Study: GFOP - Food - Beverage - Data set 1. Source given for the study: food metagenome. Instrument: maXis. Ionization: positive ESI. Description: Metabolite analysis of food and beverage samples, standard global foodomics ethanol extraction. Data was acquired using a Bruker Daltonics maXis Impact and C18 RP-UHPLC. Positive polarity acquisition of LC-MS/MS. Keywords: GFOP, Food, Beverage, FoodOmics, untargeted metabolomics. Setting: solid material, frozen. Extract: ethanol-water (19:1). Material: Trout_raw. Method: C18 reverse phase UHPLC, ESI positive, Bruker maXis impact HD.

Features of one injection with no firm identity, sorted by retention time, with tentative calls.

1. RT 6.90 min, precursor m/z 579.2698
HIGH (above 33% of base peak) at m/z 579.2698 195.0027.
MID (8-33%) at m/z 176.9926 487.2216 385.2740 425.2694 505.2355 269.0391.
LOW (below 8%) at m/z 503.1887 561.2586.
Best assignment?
Likely the lipid LPG 22:6 (C28H45O9P, [M+Na]+). (p = 0.72).
Peak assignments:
176.9926 C3H7NaO5P+
195.0027 C3H9NaO6P+
385.2740 C25H37O3+
425.2694 C27H37O4+
505.2355 C27H38O7P+ loss of CH7NaO2
561.2586 C28H43NaO8P+ loss of H2O
579.2698 C28H45NaO9P+ (precursor)

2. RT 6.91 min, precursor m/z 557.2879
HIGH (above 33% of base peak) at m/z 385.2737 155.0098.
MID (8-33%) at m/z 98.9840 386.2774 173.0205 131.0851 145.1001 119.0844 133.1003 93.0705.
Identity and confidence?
A weak lead: LPG 22:6, C28H45O9P, [M+H]+. (p = 0.69).
Peak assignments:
93.0705 C7H9+
98.9840 H4O4P+
119.0844 C9H11+
131.0851 C10H11+
133.1003 C10H13+
145.1001 C11H13+
155.0098 C3H8O5P+
173.0205 C3H10O6P+
385.2737 C25H37O3+

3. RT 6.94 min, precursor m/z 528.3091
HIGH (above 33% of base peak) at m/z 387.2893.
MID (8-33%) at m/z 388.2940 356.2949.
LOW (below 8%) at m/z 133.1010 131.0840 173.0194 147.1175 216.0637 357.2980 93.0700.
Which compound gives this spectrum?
A weak lead: LPE 22:5, C27H46NO7P, [M+H]+. (p = 0.64).
Peak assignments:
93.0700 C7H9+
133.1010 C10H13+
147.1175 C11H15+
173.0194 C3H10O6P+
356.2949 C24H38NO+
387.2893 C25H39O3+

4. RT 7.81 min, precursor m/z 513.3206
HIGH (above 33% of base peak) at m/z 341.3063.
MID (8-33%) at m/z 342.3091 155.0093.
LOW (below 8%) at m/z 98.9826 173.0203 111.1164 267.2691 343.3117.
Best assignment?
Likely the lipid LPG 18:0 (C24H49O9P, [M+H]+). (p = 0.74).
Peak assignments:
155.0093 C3H8O5P+
173.0203 C3H10O6P+
341.3063 C21H41O3+

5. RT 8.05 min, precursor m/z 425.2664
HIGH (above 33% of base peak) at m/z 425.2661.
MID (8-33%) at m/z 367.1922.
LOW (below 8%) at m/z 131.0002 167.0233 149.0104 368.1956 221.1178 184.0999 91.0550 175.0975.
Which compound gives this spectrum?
Composition C25H38NaO4+; not identified further. Another ion of the same compound would help confirm this.

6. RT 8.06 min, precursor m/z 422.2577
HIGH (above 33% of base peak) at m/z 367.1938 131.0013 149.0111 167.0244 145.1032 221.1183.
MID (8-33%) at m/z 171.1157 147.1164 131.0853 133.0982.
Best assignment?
Low-mass fragments fit 147.1164 C11H15+, 131.0853 C10H11+. No confident formula. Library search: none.

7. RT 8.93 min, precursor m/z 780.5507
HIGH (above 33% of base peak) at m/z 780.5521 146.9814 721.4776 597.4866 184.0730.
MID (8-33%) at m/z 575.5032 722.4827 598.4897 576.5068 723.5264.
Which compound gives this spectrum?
A weak lead: PC 34:2, C42H80NO8P, [M+Na]+. (p = 0.60).
Peak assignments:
146.9814 C2H5NaO4P+
721.4776 C39H71NaO8P+ loss of C3H9N
780.5521 C42H80NNaO8P+ (precursor)

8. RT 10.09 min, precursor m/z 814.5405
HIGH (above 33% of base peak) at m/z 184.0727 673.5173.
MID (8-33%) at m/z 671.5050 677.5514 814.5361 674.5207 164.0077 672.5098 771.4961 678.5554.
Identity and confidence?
Ion formula probably C45H78NNaO8P+. (p = 0.57).
Peak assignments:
164.0077 C2H8NNaO4P+
771.4961 C43H73NaO8P+ loss of C2H5N
814.5361 C45H78NNaO8P+ (precursor)

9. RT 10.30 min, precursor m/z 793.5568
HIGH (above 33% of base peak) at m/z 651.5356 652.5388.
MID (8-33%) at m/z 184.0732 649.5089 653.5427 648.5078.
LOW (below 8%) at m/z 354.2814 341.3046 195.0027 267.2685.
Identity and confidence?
Ion formula probably C45H79NO8P+. Class: Glycerophospholipids. What was isolated is the M+1 isotope of that ion. (p = 0.85)

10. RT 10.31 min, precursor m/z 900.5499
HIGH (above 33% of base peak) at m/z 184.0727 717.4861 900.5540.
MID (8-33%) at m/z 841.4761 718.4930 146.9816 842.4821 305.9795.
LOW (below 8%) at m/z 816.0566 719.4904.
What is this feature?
Ion formula probably C52H80NNaO8P+. Class: Glycerophospholipids. (p = 0.89).
Peak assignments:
146.9816 C2H5NaO4P+
841.4761 C49H71NaO8P+ loss of C3H9N
842.4821 C49H72NaO8P+•
900.5540 C52H80NNaO8P+ (precursor)

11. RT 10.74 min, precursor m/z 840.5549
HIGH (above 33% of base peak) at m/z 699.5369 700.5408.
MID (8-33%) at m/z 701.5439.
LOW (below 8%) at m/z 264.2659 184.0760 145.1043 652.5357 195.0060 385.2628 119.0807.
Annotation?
Composition C49H79NO8P+; not identified further. This scan alone may not settle the call. (p = 0.93).
Peak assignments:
699.5369 C47H71O4+
700.5408 C43H75NO4P+
